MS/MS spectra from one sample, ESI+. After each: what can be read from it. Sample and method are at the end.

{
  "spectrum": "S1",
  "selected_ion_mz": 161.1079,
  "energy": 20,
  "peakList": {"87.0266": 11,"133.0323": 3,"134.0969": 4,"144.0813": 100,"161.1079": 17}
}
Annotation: Tentatively Tryptamine, NCCc1c[nH]c2ccccc12 (C10H12N2, [M+H]+). Estimated probability 0.69.
Chance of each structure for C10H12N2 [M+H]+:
- 0.69 Tryptamine, NCCc1c[nH]c2ccccc12
- 0.31 not listed
Annotated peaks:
- 144.0813 = C10H10N+ (loss of NH3)
- 161.1079 = C10H13N2+ (precursor)

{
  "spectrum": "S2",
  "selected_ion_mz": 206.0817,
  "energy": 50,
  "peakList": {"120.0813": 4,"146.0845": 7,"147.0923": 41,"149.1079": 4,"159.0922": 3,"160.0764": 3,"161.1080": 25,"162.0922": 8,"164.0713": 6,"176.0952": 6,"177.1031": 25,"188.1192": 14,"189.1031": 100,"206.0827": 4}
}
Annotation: The ion is C11H12NO3+. This scan alone may not settle the call. Some main peaks are unassigned, so the spectrum may be mixed.

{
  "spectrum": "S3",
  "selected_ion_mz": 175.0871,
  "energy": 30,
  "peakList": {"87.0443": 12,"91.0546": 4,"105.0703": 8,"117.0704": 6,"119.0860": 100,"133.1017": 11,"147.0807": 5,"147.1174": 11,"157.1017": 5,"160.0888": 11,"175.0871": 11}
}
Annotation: Ion C10H11N2O+, likely [M+H]+ of C10H10N2O; structure open. Estimated probability 0.79.
Annotated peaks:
- 105.0703 = C8H9+ (loss of C2H2N2O)
- 117.0704 = C9H9+ (loss of CH2N2O)
- 119.0860 = C9H11+ (loss of CN2O)
- 175.0871 = C10H11N2O+ (precursor)

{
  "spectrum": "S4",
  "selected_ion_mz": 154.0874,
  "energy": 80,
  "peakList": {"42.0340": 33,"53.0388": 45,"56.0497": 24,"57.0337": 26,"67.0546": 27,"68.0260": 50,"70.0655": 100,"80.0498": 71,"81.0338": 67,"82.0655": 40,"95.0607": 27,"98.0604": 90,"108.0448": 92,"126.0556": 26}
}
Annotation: Ion C8H12NO2+, likely [M+H]+ of C8H11NO2; structure open. Estimated probability 0.76.
Annotated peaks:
- 42.0340 = C2H4N+
- 53.0388 = C4H5+
- 56.0497 = C3H6N+ (loss of C5H6O2)
- 57.0337 = C3H5O+ (loss of C5H7NO)
- 67.0546 = C5H7+ (loss of C3H5NO2)
- 70.0655 = C4H8N+ (loss of C4H4O2)
- 80.0498 = C5H6N+ (loss of C3H6O2)
- 81.0338 = C5H5O+ (loss of C3H7NO)
- 82.0655 = C5H8N+ (loss of C3H4O2)
- 98.0604 = C5H8NO+ (loss of C3H4O)
- 108.0448 = C6H6NO+ (loss of C2H6O)
- 126.0556 = C6H8NO2+ (loss of C2H4)

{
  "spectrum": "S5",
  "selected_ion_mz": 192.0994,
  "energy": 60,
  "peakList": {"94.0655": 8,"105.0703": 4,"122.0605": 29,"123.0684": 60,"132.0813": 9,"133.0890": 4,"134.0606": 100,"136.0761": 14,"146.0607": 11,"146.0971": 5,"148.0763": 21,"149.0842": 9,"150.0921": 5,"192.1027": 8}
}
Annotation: Low-mass fragments fit 150.0921 C9H12NO+, 148.0763 C9H10NO+, 136.0761 C8H10NO+, 122.0605 C7H8NO+, 94.0655 C6H8N+. No confident formula. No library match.

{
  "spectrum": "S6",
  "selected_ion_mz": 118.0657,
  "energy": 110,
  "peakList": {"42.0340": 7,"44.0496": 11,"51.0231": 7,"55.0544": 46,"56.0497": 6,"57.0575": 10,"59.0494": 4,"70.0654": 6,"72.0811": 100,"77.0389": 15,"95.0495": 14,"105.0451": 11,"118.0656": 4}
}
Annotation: Ion formula probably C8H8N+. The call may need more than this one scan. Some main peaks are unassigned, so the spectrum may be mixed.

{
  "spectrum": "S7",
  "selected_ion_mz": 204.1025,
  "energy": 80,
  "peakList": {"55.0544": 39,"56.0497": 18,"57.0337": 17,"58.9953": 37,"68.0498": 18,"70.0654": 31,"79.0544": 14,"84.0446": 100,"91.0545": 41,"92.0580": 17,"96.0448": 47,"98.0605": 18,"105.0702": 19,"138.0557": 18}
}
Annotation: Ion formula probably C12H14NO2+. Estimated probability 0.72.
Annotated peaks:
- 55.0544 = C4H7+
- 56.0497 = C3H6N+
- 57.0337 = C3H5O+
- 68.0498 = C4H6N+
- 70.0654 = C4H8N+
- 79.0544 = C6H7+
- 84.0446 = C4H6NO+
- 91.0545 = C7H7+
- 96.0448 = C5H6NO+
- 98.0605 = C5H8NO+
- 105.0702 = C8H9+ (loss of C4H5NO2)
- 138.0557 = C7H8NO2+ (loss of C5H6)

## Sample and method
Mass spectrometer: Thermo Orbitrap Exploris 480
Material: feces
Extract: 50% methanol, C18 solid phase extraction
Clinical group: ME/CFS patient
Sample: sample source: Fecal sample; condition: MECFS
Data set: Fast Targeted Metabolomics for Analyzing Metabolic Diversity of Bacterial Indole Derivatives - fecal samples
